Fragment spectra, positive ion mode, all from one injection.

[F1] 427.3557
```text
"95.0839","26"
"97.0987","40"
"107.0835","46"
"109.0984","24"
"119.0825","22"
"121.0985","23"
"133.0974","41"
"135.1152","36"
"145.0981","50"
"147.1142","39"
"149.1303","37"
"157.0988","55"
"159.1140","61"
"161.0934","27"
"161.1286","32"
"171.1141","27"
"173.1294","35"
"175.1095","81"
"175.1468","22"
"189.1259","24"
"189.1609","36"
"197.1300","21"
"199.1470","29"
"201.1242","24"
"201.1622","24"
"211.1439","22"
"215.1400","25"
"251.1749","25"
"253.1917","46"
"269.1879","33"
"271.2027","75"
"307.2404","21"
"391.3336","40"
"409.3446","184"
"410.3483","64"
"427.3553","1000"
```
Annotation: Composition C29H47O2+; not identified further. This scan alone may not settle the call. It comes off at 508 s.

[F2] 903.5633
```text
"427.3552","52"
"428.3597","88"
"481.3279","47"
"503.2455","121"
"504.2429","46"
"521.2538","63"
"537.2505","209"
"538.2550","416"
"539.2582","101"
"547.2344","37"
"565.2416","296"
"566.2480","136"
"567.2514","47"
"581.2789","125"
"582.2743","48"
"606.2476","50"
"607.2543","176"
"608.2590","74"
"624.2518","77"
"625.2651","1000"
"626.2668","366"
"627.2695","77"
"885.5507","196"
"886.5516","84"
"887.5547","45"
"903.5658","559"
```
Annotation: [M+H]+ of C55H74N4O7; a weak lead is C=Cc1c(C)c2cc3nc(c4c5nc(cc6[nH]c(cc1[nH]2)c(C)c6CC)C(C)=C5C(=O)OC4(O)C(=O)OC)C(CCC(=O)OCC=C(C)CCCC(C)CCCC(C)CCCC(C)C)C3C or something close to it. This scan alone may not settle the call. Estimated probability 0.57. It comes off at 508 s.
Fragment ions: 481.3279 C26H45N2O6+; 537.2505 C32H33N4O4+; 538.2550 C29H36N3O7+; 565.2416 C33H33N4O5+; 581.2789 C36H39NO6+•; 606.2476 C37H36NO7+; 607.2543 C35H35N4O6+; 625.2651 C35H37N4O7+; 885.5507 C55H73N4O6+; 903.5658 C55H75N4O7+ (precursor)
Chance of each structure for C55H74N4O7 [M+H]+: C=Cc1c(C)c2cc3nc(c4c5nc(cc6[nH]c(cc1[nH]2)c(C)c6CC)C(C)=C5C(=O)OC4(O)C(=O)OC)C(CCC(=O)OCC=C(C)CCCC(C)CCCC(C)CCCC(C)C)C3C (57%); other (43%)

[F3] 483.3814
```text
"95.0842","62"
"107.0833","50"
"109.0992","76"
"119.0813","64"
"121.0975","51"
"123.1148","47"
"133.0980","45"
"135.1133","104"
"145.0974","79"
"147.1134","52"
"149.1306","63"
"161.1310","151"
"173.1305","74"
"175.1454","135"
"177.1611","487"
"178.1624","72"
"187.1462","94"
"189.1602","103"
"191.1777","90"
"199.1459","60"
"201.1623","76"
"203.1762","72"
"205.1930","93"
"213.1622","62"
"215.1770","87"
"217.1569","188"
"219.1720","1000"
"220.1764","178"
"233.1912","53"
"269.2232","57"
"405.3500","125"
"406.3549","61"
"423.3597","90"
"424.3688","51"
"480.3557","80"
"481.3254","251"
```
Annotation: Tentative composition C32H51O3+. This scan alone may not settle the call. Much of the strong signal is not assigned to this ion. It comes off at 509 s.

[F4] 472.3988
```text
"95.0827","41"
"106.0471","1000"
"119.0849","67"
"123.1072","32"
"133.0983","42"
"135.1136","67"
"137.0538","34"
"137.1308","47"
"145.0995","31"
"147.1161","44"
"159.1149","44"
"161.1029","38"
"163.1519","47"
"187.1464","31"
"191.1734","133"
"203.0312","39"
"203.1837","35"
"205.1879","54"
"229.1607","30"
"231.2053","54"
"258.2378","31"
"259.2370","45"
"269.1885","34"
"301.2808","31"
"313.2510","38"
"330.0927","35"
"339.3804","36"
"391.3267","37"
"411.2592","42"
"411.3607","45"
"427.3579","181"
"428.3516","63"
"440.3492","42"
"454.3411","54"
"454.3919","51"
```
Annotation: Composition C27H54NO5+; not identified further. Much of the strong signal is not assigned to this ion. It comes off at 509 s.

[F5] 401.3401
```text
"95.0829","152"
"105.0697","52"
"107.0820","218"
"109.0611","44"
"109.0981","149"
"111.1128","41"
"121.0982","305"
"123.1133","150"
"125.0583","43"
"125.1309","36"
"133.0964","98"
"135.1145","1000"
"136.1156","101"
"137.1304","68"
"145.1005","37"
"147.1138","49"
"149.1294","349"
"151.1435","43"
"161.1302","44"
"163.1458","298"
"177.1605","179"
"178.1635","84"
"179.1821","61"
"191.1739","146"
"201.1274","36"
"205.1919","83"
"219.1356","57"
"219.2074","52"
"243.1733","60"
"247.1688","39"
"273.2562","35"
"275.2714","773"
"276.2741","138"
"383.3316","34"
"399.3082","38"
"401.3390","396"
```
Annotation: Fragments with one fitting formula: 133.0964 C5H13N2O2+, 105.0697 C8H9+. No formula scored well. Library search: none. It comes off at 514 s.

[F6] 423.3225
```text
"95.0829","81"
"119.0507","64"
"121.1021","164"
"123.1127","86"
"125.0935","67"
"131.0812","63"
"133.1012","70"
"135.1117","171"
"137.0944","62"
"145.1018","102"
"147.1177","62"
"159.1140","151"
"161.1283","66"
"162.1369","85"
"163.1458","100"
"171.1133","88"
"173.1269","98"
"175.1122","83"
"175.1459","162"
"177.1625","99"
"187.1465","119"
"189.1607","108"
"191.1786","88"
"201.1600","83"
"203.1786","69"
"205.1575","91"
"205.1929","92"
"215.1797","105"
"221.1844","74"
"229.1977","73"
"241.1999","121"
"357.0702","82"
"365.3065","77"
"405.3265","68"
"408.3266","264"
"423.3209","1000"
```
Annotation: Composition C27H44NaO2+; not identified further. This ion alone may not settle the call. It comes off at 514 s.

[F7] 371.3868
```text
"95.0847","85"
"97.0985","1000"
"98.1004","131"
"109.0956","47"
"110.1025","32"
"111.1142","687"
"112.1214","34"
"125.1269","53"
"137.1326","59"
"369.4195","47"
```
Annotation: Tentative composition C24H51O2+. This scan alone may not settle the call. Much of the strong signal is not assigned to this ion. It comes off at 515 s.

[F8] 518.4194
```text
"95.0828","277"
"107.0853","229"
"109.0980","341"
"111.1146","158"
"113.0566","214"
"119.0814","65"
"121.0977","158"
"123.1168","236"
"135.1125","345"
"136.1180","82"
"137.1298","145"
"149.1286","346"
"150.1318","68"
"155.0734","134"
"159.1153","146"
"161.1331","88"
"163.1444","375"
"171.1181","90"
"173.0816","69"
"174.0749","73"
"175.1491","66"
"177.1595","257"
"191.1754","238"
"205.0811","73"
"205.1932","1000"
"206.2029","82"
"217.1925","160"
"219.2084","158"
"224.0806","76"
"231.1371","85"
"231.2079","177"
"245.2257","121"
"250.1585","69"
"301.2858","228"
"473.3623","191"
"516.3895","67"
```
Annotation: Composition C32H56NO4+; not identified further. Much of the strong signal is not assigned to this ion. It comes off at 516 s.

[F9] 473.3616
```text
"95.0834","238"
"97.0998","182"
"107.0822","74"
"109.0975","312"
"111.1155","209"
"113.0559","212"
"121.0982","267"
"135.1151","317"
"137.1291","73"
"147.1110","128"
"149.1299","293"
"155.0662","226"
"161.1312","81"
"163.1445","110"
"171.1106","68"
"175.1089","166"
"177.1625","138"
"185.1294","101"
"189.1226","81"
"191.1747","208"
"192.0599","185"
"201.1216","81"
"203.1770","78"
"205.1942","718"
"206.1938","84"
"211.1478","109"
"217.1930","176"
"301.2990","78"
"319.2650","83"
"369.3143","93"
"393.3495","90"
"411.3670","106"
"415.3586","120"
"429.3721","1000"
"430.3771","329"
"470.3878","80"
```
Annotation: Composition C30H49O4+; not identified further. Much of the strong signal is not assigned to this ion. It comes off at 517 s.

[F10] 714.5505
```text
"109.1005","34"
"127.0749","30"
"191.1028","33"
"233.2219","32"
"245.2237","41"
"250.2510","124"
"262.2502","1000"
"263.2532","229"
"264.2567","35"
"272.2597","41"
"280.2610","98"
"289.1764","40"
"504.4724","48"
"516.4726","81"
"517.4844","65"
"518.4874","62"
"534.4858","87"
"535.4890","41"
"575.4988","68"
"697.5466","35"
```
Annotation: Composition C40H76NO9+; not identified further. This ion alone may not settle the call. Much of the strong signal is not assigned to this ion. It comes off at 517 s.

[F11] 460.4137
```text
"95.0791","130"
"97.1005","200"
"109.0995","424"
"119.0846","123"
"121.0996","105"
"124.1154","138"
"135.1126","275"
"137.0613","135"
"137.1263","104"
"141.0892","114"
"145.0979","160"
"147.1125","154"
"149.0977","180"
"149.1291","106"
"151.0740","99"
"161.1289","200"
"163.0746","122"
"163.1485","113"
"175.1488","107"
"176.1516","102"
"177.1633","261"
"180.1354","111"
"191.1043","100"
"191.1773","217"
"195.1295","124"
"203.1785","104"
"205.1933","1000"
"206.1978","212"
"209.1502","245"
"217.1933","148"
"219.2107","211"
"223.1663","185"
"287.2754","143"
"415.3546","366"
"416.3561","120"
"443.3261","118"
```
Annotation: Tentative composition C30H54NO2+. Much of the strong signal is not assigned to this ion. It comes off at 518 s.

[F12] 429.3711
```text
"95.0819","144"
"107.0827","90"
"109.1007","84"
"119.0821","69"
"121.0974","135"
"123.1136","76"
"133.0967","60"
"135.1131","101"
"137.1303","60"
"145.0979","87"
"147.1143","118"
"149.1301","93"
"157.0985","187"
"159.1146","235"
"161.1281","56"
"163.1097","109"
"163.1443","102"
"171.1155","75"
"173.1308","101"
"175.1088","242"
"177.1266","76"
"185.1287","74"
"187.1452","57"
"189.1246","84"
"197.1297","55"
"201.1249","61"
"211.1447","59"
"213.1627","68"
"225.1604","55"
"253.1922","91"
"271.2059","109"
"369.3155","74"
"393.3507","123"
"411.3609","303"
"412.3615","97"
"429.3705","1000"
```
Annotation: Composition C29H49O2+; not identified further. This scan alone may not settle the call. It comes off at 519 s.

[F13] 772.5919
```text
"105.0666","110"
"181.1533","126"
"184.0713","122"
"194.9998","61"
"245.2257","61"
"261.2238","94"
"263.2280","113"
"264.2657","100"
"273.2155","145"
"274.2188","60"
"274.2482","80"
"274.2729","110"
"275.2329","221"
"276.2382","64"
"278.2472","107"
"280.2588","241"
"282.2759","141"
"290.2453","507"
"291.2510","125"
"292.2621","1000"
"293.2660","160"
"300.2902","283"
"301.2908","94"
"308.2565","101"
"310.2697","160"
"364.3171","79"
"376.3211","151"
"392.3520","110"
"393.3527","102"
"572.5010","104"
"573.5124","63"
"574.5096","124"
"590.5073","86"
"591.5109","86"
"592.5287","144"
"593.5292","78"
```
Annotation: Tentatively the lipid HexCer 37:2;O4 (C43H81NO10, [M+H]+). This scan alone may not settle the call. Estimated probability 0.66. It comes off at 520 s.
Fragment ions: 245.2257 C18H29+; 274.2729 C16H36NO2+; 278.2472 C18H32NO+; 292.2621 C19H34NO+; 300.2902 C18H38NO2+; 308.2565 C19H34NO2+; 376.3211 C24H42NO2+; 392.3520 C25H46NO2+; 393.3527 C29H45+; 574.5096 C41H66O+•; 591.5109 C41H67O2+; 592.5287 C37H70NO4+; 593.5292 C41H69O2+

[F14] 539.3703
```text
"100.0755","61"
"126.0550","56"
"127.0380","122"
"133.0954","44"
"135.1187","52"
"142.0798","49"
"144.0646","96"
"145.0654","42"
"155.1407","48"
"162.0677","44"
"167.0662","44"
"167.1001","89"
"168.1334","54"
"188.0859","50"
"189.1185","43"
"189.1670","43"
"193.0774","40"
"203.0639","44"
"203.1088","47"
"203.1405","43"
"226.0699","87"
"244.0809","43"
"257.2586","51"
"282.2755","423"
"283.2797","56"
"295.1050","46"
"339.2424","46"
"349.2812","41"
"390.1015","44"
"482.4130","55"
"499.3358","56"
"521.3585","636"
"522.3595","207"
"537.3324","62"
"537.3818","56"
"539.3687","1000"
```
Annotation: Tentative composition C32H52NaO5+. This ion alone may not settle the call. It comes off at 520 s.

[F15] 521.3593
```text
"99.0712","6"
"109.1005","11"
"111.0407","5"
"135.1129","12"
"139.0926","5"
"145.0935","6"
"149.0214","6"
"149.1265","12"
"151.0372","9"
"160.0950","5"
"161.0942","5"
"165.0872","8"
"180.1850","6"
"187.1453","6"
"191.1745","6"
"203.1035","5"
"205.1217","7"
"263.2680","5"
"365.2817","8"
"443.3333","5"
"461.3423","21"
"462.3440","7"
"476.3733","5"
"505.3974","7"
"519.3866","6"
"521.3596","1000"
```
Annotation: Tentative composition C32H50NaO4+. It comes off at 521 s.

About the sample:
Organism or sample type: Atta texana
MS platform: maXis
Study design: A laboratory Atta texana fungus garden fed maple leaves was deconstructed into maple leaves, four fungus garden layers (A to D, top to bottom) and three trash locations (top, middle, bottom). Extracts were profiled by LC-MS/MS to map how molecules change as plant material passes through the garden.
Material: fungus garden
Setting: fungus garden layer B
Extract: dichloromethane-methanol (2:1)
Method: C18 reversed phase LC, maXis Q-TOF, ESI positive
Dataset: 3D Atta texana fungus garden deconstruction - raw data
